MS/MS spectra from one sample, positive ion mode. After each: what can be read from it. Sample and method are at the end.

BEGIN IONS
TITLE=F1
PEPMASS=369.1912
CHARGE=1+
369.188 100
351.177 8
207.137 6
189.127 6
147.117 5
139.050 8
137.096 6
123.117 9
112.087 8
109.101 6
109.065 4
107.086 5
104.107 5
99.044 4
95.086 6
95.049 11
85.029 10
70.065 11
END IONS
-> Precursor loses C6H10O5 to 207.137, C6H12O6 to 189.127. Small ions: 147.117 C11H15+, 139.050 C6H7N2O2+, 123.117 C9H15+, 109.101 C8H13+, 107.086 C8H11+, 104.107 C5H14NO+, 99.044 C5H7O2+, 95.086 C7H11+, 85.029 C4H5O2+, 70.065 C4H8N+. Ranked ion formulas (unconfirmed): C20H25N4O3+ (95% of fragment height). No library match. Eluted at 1.9 min.

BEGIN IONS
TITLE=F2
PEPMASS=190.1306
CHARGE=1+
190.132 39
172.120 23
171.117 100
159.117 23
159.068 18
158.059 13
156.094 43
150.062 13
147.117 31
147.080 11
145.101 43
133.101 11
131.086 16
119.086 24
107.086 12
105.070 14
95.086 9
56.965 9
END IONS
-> Ion formula probably C13H17O+. What was isolated is the M+1 isotope of that ion. Estimated probability 0.90. Eluted at 1.9 min.

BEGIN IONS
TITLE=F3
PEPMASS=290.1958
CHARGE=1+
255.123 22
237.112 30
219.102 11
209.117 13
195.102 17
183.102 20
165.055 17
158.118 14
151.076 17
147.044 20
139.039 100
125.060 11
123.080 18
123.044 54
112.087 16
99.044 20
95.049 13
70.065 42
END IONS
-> Ion formula probably C14H28NO5+. A better scan would help confirm this. Estimated probability 0.75. Eluted at 1.9 min.
Peaks: m/z 70.065 C4H8N+ | m/z 95.049 C6H7O+ | m/z 99.044 C5H7O2+ | m/z 123.044 C7H7O2+ | m/z 125.060 C7H9O2+ | m/z 139.039 C7H7O3+ | m/z 147.044 C9H7O2+ | m/z 151.076 C9H11O2+ | m/z 158.118 C8H16NO2+ | m/z 195.102 C11H15O3+ (C3H13NO2 lost) | m/z 209.117 C12H17O3+ (C2H11NO2 lost)

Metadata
Organism: Homo sapiens
Mass spectrometer: Q Exactive
Sample: material: anal region; method: C18 positive ESI, Q Exactive; extract: ethanol-water (9:1); clinical group: healthy
Project: Amerindians UrbanizationGradient
